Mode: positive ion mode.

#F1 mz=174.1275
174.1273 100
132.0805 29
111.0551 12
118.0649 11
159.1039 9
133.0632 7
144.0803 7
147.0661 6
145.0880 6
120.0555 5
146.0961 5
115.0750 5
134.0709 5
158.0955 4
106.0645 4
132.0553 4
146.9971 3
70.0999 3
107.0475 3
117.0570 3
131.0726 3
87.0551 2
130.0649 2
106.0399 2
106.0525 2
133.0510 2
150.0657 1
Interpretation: [M+H]+ of C12H15N, probably 2,2,4-Trimethyl-1,2-dihydroquinoline, CC1=CC(C)(C)Nc2ccccc21. Class: Quinolines and derivatives. Retention 4.6 min.
Candidates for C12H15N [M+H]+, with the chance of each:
0.80 2,2,4-Trimethyl-1,2-dihydroquinoline, CC1=CC(C)(C)Nc2ccccc21
0.20 not listed
Assigned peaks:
106.0645 = C7H8N+ (loss of C5H8)
118.0649 = C8H8N+ (loss of C4H8)
130.0649 = C9H8N+ (loss of C3H8)
132.0805 = C9H10N+ (loss of C3H6)
144.0803 = C10H10N+ (loss of C2H6)
145.0880 = C10H11N+•
146.0961 = C10H12N+ (loss of C2H4)
158.0955 = C11H12N+ (loss of CH4)
159.1039 = C11H13N+•
174.1273 = precursor

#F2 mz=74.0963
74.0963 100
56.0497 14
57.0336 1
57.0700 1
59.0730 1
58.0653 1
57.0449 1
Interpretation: Ion formula probably C4H12N+. May be an in-source fragment. Retention 4.7 min.

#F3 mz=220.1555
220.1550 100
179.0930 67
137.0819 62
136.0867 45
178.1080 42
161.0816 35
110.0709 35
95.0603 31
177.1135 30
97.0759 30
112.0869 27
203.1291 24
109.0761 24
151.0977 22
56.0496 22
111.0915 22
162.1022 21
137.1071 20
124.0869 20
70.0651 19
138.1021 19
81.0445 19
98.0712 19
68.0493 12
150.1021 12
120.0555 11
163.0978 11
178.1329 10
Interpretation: Ion formula probably C11H18N5+. Retention 4.9 min.
Assigned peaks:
56.0496 = C3H6N+ (loss of C8H12N4)
68.0493 = C4H6N+ (loss of C7H12N4)
70.0651 = C4H8N+ (loss of C7H10N4)
81.0445 = C4H5N2+ (loss of C7H13N3)
95.0603 = C5H7N2+ (loss of C6H11N3)
97.0759 = C5H9N2+ (loss of C6H9N3)
98.0712 = C4H8N3+ (loss of C7H10N2)
109.0761 = C6H9N2+ (loss of C5H9N3)
110.0709 = C5H8N3+ (loss of C6H10N2)
111.0915 = C6H11N2+ (loss of C5H7N3)
112.0869 = C5H10N3+ (loss of C6H8N2)
120.0555 = C6H6N3+ (loss of C5H12N2)
124.0869 = C6H10N3+ (loss of C5H8N2)
136.0867 = C7H10N3+ (loss of C4H8N2)
137.0819 = C6H9N4+ (loss of C5H9N)
137.1071 = C8H13N2+ (loss of C3H5N3)
138.1021 = C7H12N3+ (loss of C4H6N2)
150.1021 = C8H12N3+ (loss of C3H6N2)
151.0977 = C7H11N4+ (loss of C4H7N)
161.0816 = C8H9N4+ (loss of C3H9N)
162.1022 = C9H12N3+ (loss of C2H6N2)
163.0978 = C8H11N4+ (loss of C3H7N)
178.1080 = C8H12N5+ (loss of C3H6)
178.1329 = C10H16N3+ (loss of CH2N2)
203.1291 = C11H15N4+ (loss of NH3)
220.1550 = precursor

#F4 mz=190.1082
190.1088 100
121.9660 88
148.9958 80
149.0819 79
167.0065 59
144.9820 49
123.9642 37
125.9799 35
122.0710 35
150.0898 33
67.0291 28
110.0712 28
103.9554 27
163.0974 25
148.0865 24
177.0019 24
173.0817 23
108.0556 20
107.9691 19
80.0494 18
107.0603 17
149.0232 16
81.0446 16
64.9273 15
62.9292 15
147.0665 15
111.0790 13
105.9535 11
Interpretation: Ion formula C9H12N5+; adduct and structure open. This ion alone may not settle the call. Retention 4.6 min.

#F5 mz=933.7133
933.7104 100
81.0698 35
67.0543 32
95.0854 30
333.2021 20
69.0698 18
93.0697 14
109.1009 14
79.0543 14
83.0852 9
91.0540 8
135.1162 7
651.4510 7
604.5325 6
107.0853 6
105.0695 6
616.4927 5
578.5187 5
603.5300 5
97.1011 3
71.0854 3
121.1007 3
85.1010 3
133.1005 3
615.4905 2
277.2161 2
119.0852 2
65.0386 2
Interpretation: Ion formula probably C57H98NaO8+. Retention 4.7 min.
Assigned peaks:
65.0386 = C5H5+
67.0543 = C5H7+
69.0698 = C5H9+
71.0854 = C5H11+
79.0543 = C6H7+
81.0698 = C6H9+
83.0852 = C6H11+
85.1010 = C6H13+
91.0540 = C7H7+
93.0697 = C7H9+
95.0854 = C7H11+
97.1011 = C7H13+
105.0695 = C8H9+
107.0853 = C8H11+
109.1009 = C8H13+
119.0852 = C9H11+
121.1007 = C9H13+
133.1005 = C10H13+
135.1162 = C10H15+
277.2161 = C18H29O2+
333.2021 = C18H30NaO4+
603.5300 = C37H72NaO4+
933.7104 = precursor

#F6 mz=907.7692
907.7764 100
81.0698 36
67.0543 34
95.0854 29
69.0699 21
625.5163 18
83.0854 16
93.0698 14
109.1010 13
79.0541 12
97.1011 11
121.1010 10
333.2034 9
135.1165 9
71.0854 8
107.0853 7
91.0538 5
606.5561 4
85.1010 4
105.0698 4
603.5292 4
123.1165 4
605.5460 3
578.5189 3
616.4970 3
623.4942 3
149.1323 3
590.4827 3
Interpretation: Ion formula probably C57H104NaO6+. Retention 4.9 min.
Assigned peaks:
67.0543 = C5H7+
69.0699 = C5H9+
71.0854 = C5H11+
79.0541 = C6H7+
81.0698 = C6H9+
83.0854 = C6H11+
85.1010 = C6H13+
91.0538 = C7H7+
93.0698 = C7H9+
95.0854 = C7H11+
97.1011 = C7H13+
105.0698 = C8H9+
107.0853 = C8H11+
109.1010 = C8H13+
121.1010 = C9H13+
123.1165 = C9H15+
135.1165 = C10H15+
149.1323 = C11H17+
333.2034 = C18H30NaO4+
605.5460 = C37H74NaO4+
907.7764 = precursor

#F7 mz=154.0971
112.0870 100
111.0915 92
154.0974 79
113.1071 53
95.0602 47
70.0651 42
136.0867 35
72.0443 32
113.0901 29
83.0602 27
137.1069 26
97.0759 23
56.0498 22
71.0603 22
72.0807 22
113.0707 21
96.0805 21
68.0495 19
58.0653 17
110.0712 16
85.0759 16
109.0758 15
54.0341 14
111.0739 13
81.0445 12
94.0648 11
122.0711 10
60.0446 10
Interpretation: C7H12N3O+; most likely C7H11N3O as [M+H]+. No structure assigned. Retention 4.8 min.
Candidates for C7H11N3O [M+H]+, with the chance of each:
0.37 N-Acetylhistamine, CC(=O)NCCc1c[nH]cn1
0.63 not listed
Assigned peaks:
54.0341 = C3H4N+ (loss of C4H8N2O)
56.0498 = C3H6N+ (loss of C4H6N2O)
58.0653 = C3H8N+ (loss of C4H4N2O)
60.0446 = C2H6NO+ (loss of C5H6N2)
68.0495 = C4H6N+ (loss of C3H6N2O)
70.0651 = C4H8N+ (loss of C3H4N2O)
71.0603 = C3H7N2+ (loss of C4H5NO)
72.0443 = C3H6NO+ (loss of C4H6N2)
72.0807 = C4H10N+ (loss of C3H2N2O)
81.0445 = C4H5N2+ (loss of C3H7NO)
83.0602 = C4H7N2+ (loss of C3H5NO)
85.0759 = C4H9N2+ (loss of C3H3NO)
94.0648 = C6H8N+ (loss of CH4N2O)
95.0602 = C5H7N2+ (loss of C2H5NO)
96.0805 = C6H10N+ (loss of CH2N2O)
97.0759 = C5H9N2+ (loss of C2H3NO)
109.0758 = C6H9N2+ (loss of CH3NO)
110.0712 = C5H8N3+ (loss of C2H4O)
111.0915 = C6H11N2+ (loss of HNCO)
112.0870 = C5H10N3+ (loss of C2H2O)
113.0707 = C5H9N2O+ (loss of C2H3N)
122.0711 = C6H8N3+ (loss of CH4O)
136.0867 = C7H10N3+ (loss of H2O)
154.0974 = precursor

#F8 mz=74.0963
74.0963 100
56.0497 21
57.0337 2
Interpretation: Ion formula probably C4H12N+. May be an in-source fragment. Retention 4.9 min.

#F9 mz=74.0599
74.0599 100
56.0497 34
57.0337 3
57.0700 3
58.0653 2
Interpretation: [M+H]+ of C3H7NO; best candidate, uncertain: Aminoacetone, CC(=O)CN. Retention 4.7 min.
Candidates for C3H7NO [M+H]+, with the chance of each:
0.52 Aminoacetone, CC(=O)CN
0.48 not listed
Assigned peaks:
56.0497 = C3H6N+ (loss of H2O)
57.0337 = C3H5O+ (loss of NH3)
74.0599 = precursor

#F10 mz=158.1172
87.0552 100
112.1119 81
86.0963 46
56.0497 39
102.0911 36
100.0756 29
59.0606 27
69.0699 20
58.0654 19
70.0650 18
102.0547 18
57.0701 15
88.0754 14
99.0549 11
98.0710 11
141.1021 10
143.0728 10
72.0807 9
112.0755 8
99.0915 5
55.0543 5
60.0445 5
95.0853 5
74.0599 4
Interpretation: C8H16NO2+; most likely C8H15NO2 as [M+H]+. No structure assigned. Retention 4.5 min.
Candidates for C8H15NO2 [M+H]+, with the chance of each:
0.12 2-(ethenylamino)-4-methylpentanoic acid, C=CNC(CC(C)C)C(=O)O
0.04 2-methyl-4-(2-methylpropyl)-1,3-oxazolidin-5-one, CC(C)CC1NC(C)OC1=O
0.84 not listed
Assigned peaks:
55.0543 = C4H7+ (loss of C4H9NO2)
56.0497 = C3H6N+ (loss of C5H10O2)
57.0701 = C4H9+ (loss of C4H7NO2)
58.0654 = C3H8N+ (loss of C5H8O2)
60.0445 = C2H6NO+ (loss of C6H10O)
69.0699 = C5H9+ (loss of C3H7NO2)
70.0650 = C4H8N+ (loss of C4H8O2)
72.0807 = C4H10N+ (loss of C4H6O2)
74.0599 = C3H8NO+ (loss of C5H8O)
86.0963 = C5H12N+ (loss of C3H4O2)
88.0754 = C4H10NO+ (loss of C4H6O)
95.0853 = C7H11+ (loss of CH5NO2)
100.0756 = C5H10NO+ (loss of C3H6O)
102.0547 = C4H8NO2+ (loss of C4H8)
102.0911 = C5H12NO+ (loss of C3H4O)
112.0755 = C6H10NO+ (loss of C2H6O)
112.1119 = C7H14N+ (loss of CH2O2)

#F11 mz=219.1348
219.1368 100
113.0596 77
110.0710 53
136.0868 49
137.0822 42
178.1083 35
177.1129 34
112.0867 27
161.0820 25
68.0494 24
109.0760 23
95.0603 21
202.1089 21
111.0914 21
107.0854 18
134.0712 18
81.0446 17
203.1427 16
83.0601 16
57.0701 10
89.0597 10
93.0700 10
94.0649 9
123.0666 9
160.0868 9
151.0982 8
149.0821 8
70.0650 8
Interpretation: The ion at 110.0710 would be the monomer if this is a proton-bound dimer. Precursor loses NH3 to 202.1089. Small ions: 161.0820 C8H9N4+, 160.0868 C9H10N3+, 149.0821 C7H9N4+, 137.0822 C6H9N4+, 136.0868 C7H10N3+, 134.0712 C7H8N3+, 123.0666 C5H7N4+, 113.0596 C6H9O2+, 112.0867 C5H10N3+, 111.0914 C6H11N2+, 110.0710 C5H8N3+, 107.0854 C8H11+, 93.0700 C7H9+, 89.0597 C4H9O2+, 83.0601 C4H7N2+, 70.0650 C4H8N+, 68.0494 C4H6N+, 57.0701 C4H9+. Formula: undetermined. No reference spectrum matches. Retention 4.8 min.

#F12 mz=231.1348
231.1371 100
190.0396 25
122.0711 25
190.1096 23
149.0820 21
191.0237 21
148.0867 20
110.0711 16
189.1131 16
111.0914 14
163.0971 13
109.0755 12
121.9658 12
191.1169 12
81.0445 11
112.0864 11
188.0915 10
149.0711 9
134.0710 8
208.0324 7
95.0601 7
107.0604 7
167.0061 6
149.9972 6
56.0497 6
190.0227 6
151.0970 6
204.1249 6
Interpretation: Precursor loses HCN to 204.1249. Small ions: 163.0971 C8H11N4+, 149.0820 C7H9N4+, 148.0867 C8H10N3+, 134.0710 C7H8N3+, 122.0711 C6H8N3+, 112.0864 C5H10N3+, 111.0914 C6H11N2+, 110.0711 C5H8N3+, 109.0755 C6H9N2+, 95.0601 C5H7N2+, 81.0445 C4H5N2+, 56.0497 C3H6N+. Formula: undetermined. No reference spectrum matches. Retention 4.6 min.

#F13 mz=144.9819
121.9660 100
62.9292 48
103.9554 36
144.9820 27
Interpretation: Likely inorganic or metal-containing ion. Retention 4.8 min.

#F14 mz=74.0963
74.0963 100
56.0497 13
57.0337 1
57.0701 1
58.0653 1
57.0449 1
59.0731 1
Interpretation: Ion formula probably C4H12N+. May be an in-source fragment. Retention 4.5 min.

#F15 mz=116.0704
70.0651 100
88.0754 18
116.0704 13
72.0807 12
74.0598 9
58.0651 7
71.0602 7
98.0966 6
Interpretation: [M+H]+ of C5H9NO2, probably Proline, O=C(O)C1CCCN1. Class: Carboxylic acids and derivatives. Retention 4.9 min.
Candidates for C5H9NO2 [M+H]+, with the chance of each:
0.81 Proline, O=C(O)C1CCCN1
0.19 not listed
Assigned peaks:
58.0651 = C3H8N+ (loss of C2H2O2)
70.0651 = C4H8N+ pyrrolinium (proline/pyrrolidine immonium)
72.0807 = C4H10N+ (loss of CO2)
74.0598 = C3H8NO+ (loss of C2H2O)
88.0754 = C4H10NO+ (loss of CO)
116.0704 = precursor

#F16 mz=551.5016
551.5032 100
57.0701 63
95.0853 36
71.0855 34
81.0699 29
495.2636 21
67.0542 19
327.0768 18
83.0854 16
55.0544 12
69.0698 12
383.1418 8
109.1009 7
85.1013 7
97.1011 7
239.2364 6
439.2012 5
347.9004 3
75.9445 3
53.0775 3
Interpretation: Ion formula probably C35H67O4+. Retention 4.7 min.
Assigned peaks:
55.0544 = C4H7+
57.0701 = C4H9+
67.0542 = C5H7+
69.0698 = C5H9+
71.0855 = C5H11+
81.0699 = C6H9+
83.0854 = C6H11+
85.1013 = C6H13+
95.0853 = C7H11+
97.1011 = C7H13+
109.1009 = C8H13+
239.2364 = C16H31O+
551.5032 = precursor

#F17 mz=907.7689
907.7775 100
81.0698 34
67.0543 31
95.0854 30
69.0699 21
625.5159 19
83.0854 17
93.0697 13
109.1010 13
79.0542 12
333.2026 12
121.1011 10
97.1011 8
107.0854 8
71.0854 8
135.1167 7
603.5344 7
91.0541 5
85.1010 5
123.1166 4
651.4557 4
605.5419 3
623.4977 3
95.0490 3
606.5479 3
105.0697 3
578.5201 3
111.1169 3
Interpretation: Small ions: 135.1167 C10H15+, 123.1166 C9H15+, 121.1011 C9H13+, 111.1169 C8H15+, 109.1010 C8H13+, 107.0854 C8H11+, 105.0697 C8H9+, 97.1011 C7H13+, 95.0854 C7H11+, 95.0490 C6H7O+, 93.0697 C7H9+, 91.0541 C7H7+, 85.1010 C6H13+, 83.0854 C6H11+, 81.0698 C6H9+, 79.0542 C6H7+, 71.0854 C5H11+, 69.0699 C5H9+, 67.0543 C5H7+. Formula: undetermined. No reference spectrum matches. Retention 4.5 min.

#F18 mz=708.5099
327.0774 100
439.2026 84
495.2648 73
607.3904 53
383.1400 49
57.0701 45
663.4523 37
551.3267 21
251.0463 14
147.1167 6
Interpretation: Precursor loses C2H7N to 663.4523. Small ions: 147.1167 C11H15+, 57.0701 C4H9+. Ranked ion formulas (unconfirmed): C44H71NO4P+ (score 0.20, explains 88%). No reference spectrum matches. Retention 4.7 min.

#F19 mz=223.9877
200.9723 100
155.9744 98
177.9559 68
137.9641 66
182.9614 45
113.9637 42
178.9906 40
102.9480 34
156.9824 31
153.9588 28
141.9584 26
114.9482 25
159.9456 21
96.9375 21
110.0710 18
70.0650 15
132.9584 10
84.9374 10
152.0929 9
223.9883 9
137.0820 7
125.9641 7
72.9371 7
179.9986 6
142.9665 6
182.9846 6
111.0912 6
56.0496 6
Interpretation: Likely inorganic or metal-containing ion. Retention 4.8 min.

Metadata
MS platform: Q Exactive
Method: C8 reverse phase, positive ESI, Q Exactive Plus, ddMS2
Run type: blank
Data set: Mice GIMap Stomach Positive
